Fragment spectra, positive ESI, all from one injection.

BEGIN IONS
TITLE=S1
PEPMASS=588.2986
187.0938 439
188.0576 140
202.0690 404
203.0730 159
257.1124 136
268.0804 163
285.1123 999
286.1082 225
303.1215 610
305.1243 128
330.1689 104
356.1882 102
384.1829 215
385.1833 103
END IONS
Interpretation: Best ion formula, uncertain: C24H42N7O10+. A better scan would help confirm this. (p = 0.76). It comes off at 1.9 min.
Assigned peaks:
- 257.1124 C11H17N2O5+
- 330.1689 C19H24NO4+
- 356.1882 C10H26N7O7+
- 384.1829 C11H26N7O8+

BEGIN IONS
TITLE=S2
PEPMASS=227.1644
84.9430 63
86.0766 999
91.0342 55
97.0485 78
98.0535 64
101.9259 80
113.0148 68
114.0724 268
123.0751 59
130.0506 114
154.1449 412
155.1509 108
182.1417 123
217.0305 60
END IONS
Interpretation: Losses from the precursor: CH3NO to 182.1417. It comes off at 3.2 min.

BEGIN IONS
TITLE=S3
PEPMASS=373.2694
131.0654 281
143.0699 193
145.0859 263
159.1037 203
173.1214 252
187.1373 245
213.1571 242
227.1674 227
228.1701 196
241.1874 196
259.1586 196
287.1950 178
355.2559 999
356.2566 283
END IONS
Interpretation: Best ion formula, uncertain: C19H37N2O5+. It comes off at 4.6 min.

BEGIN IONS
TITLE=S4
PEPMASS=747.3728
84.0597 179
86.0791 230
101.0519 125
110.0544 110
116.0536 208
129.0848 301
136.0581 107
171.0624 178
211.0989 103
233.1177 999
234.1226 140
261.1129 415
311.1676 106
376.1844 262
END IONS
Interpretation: Ion C39H51N6O9+, likely [M+H]+ of C39H50N6O9; structure open. Likely class: Polypeptides. A better scan would help confirm this. (p = 0.88). It comes off at 3.5 min.
Assigned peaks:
- 233.1177 C14H17O3+
- 311.1676 C9H23N6O6+

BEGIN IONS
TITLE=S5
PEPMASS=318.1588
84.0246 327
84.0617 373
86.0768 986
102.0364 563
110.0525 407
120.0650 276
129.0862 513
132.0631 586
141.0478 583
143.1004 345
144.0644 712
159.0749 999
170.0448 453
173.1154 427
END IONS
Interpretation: Low-mass fragments fit 120.0650 C4H10NO3+. It comes off at 1.7 min.

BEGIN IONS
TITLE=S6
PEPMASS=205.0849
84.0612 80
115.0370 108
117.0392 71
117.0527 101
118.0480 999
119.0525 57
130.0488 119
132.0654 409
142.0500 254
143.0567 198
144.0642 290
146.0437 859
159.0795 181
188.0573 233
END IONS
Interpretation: Losses from the precursor: NH3 to 188.0573, CH2O2 to 159.0795. It comes off at 1.8 min.

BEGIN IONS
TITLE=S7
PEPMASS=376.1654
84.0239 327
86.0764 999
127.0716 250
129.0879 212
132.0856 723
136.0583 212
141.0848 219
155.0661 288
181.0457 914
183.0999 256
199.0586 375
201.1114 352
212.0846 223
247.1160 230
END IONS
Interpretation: Best ion formula, uncertain: C19H23FN3O4+. A better scan would help confirm this. It comes off at 1.8 min.

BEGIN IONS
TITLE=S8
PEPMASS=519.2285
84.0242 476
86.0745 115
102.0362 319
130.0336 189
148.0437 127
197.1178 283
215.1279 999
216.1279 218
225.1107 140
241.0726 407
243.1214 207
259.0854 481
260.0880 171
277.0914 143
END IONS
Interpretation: Ion C21H35N4O11+, likely [M+H]+ of C21H34N4O11; structure open. A better scan would help confirm this. (p = 0.81). It comes off at 1.6 min.
Assigned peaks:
- 197.1178 C11H17O3+
- 225.1107 C10H15N3O3+•
- 241.0726 C12H9N4O2+
- 259.0854 C17H11N2O+
- 277.0914 C11H17O8+
Structure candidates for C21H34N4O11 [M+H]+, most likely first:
- CC(C)CC(NC(=O)C(N)CCC(=O)O)C(=O)NC(CCC(=O)O)C(=O)NC(CCC(=O)O)C(=O)O (in silico): 12%
- not listed: 88%

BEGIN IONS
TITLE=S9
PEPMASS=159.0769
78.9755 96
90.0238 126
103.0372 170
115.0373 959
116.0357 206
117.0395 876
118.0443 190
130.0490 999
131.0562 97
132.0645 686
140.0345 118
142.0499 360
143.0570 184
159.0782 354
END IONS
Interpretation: Losses from the precursor: NH3 to 142.0499. Low-mass fragments fit 142.0499 C6H8NO3+, 130.0490 C5H8NO3+. It comes off at 1.9 min.

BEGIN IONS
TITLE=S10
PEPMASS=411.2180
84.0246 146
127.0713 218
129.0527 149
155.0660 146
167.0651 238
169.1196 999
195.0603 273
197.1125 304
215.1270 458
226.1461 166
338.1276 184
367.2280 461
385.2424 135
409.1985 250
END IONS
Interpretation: Best ion formula, uncertain: C23H28FN4O2+. A better scan would help confirm this. It comes off at 3.0 min.

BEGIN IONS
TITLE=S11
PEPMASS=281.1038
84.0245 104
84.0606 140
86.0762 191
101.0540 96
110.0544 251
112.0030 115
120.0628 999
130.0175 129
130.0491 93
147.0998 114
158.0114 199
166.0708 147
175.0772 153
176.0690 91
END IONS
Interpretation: Unassigned. It comes off at 2.2 min.

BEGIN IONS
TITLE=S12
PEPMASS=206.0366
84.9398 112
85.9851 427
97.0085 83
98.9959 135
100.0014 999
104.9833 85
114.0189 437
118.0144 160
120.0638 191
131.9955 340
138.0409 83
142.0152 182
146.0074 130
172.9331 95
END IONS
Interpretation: No confident match or formula. It comes off at 1.7 min.

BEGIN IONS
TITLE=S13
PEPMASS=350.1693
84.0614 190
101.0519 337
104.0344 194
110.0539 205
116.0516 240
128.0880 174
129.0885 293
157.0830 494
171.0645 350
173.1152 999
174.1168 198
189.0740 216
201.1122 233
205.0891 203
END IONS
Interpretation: Best ion formula, uncertain: C17H24N3O5+. A better scan would help confirm this. It comes off at 2.0 min.

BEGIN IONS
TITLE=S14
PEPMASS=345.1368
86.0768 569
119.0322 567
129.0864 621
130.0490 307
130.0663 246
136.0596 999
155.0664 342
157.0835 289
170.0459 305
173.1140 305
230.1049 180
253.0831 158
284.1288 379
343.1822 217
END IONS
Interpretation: Low-mass fragments fit 130.0490 C5H8NO3+. It comes off at 2.1 min.

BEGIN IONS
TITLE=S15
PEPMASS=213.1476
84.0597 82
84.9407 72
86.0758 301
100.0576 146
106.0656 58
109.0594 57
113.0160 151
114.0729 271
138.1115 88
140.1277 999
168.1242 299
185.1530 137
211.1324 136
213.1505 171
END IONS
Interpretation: Losses from the precursor: CO to 185.1530. It comes off at 2.9 min.

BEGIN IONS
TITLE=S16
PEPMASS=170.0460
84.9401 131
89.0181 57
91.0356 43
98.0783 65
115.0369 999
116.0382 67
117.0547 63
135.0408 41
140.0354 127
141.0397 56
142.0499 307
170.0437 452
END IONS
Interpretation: Losses from the precursor: CO to 142.0499, CH2O to 140.0354. Low-mass fragments fit 142.0499 C6H8NO3+. It comes off at 1.9 min.

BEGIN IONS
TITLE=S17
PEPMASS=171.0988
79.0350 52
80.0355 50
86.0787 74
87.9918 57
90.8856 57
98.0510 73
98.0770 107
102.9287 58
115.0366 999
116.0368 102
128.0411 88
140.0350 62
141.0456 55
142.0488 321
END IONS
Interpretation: Best ion formula, uncertain: C7H16NaO3+. (p = 0.75). It comes off at 2.0 min.
Assigned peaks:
- 115.0366 C3H8NaO3+ (C4H8 lost)
Structure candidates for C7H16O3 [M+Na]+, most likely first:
- 3-[(2-methylpropan-2-yl)oxy]propane-1,2-diol, CC(C)(C)OCC(O)CO: 29%
- 2-[(2-methylpropan-2-yl)oxy]propane-1,3-diol, CC(C)(C)OC(CO)CO: 6%
- not listed: 65%

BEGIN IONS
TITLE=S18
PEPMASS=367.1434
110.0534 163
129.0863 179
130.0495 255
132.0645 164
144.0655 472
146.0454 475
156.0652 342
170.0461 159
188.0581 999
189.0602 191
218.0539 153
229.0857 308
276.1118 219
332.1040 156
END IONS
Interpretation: Low-mass fragments fit 144.0655 C6H10NO3+, 132.0645 C5H10NO3+, 130.0495 C5H8NO3+. It comes off at 1.8 min.

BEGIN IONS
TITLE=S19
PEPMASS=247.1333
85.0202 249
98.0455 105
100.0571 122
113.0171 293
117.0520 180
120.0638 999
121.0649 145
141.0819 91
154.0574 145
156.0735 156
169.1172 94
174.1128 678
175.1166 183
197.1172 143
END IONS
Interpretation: Not annotated. It comes off at 3.1 min.

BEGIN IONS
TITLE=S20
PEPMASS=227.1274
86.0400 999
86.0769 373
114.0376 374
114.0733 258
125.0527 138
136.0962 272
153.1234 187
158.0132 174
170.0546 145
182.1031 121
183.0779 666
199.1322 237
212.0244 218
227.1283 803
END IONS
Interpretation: Losses from the precursor: CO to 199.1322. It comes off at 2.5 min.

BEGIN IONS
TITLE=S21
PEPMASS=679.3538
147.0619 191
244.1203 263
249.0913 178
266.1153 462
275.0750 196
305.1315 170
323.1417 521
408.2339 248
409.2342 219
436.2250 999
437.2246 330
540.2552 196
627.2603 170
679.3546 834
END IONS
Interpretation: Best ion formula, uncertain: C29H47N10O9+. A better scan would help confirm this. (p = 0.72). It comes off at 2.0 min.
Assigned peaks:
- 266.1153 C13H12N7+
- 679.3546 C29H47N10O9+ precursor
Structure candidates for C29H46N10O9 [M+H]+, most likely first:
- CC(C)CC(NC(=O)CNC(=O)C(CCC(N)=O)NC(=O)C(N)Cc1cnc[nH]1)C(=O)N1CCCC1C(=O)NC(CCC(N)=O)C(=O)O: 25%
- CC(NC(=O)C(NC(=O)C(Cc1cnc[nH]1)NC(=O)C(N)CCC(N)=O)C(C)C)C(=O)N1CCCC1C(=O)NC(CCC(N)=O)C(=O)O (in silico): 4%
- not listed: 71%

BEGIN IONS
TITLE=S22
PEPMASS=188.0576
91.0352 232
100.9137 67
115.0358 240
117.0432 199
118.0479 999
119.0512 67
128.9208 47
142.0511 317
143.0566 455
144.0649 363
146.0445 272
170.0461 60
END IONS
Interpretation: Best ion formula, uncertain: C8H6N5O+. Possibly formed in the source. Much of the strong signal is not assigned to this ion. It comes off at 1.8 min.

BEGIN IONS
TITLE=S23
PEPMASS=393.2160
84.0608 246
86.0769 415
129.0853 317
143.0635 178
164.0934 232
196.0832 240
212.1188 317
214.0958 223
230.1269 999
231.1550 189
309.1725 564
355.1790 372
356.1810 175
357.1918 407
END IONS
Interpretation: Not annotated. It comes off at 1.7 min.

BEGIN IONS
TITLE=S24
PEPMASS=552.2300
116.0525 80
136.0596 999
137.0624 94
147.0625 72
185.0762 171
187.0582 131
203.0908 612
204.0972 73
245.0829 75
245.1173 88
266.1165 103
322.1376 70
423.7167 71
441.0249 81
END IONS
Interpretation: Ion C24H34N5O10+, likely [M+H]+ of C24H33N5O10; structure open. A better scan would help confirm this. (p = 0.91). It comes off at 2.1 min.
Assigned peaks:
- 136.0596 C4H10NO4+
- 185.0762 C4H13N2O6+
- 187.0582 C6H9N3O4+•
- 203.0908 C9H15O5+
- 204.0972 C7H14N3O4+
- 245.0829 C15H9N4+
- 245.1173 C15H17O3+
- 266.1165 C17H16NO2+
Structure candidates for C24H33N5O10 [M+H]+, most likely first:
- CC(NC(=O)C(N)CC(=O)O)C(=O)NC(Cc1ccc(O)cc1)C(=O)N1CCCC1C(=O)NC(CO)C(=O)O: 49%
- not listed: 51%

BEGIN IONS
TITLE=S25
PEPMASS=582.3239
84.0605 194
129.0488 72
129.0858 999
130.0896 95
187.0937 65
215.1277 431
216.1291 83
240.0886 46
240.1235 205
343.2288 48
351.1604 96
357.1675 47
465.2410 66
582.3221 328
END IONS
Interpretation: Ion formula C26H44N7O8+; adduct and structure open. A better scan would help confirm this. It comes off at 1.7 min.

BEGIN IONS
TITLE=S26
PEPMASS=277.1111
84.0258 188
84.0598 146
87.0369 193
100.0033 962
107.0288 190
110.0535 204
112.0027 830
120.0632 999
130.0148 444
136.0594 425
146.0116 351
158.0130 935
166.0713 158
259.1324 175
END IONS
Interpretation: No annotation. It comes off at 2.1 min.

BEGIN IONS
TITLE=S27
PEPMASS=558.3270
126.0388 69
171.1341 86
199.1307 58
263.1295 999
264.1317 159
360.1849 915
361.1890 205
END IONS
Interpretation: Best ion formula, uncertain: C29H44N5O6+. A better scan would help confirm this. It comes off at 2.8 min.

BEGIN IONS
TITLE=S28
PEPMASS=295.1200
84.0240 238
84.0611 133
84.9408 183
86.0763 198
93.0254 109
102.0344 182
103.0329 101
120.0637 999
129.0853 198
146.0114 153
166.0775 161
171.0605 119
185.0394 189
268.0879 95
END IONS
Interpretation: Losses from the precursor: C5H7NO3 to 166.0775. Low-mass fragments fit 102.0344 C7H4N+. It comes off at 2.1 min.

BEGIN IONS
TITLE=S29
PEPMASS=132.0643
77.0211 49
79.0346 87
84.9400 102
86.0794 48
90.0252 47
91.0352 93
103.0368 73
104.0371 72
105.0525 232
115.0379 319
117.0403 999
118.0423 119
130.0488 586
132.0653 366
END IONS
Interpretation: Losses from the precursor: NH3 to 115.0379, HCN to 105.0525. It comes off at 1.9 min.

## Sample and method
Instrument: maXis
Run type: medium control
Time: 72 h anaerobic incubation
Extract: methanol
Medium: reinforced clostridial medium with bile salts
Strain: Propionibacterium acnes HL013PA2
Method: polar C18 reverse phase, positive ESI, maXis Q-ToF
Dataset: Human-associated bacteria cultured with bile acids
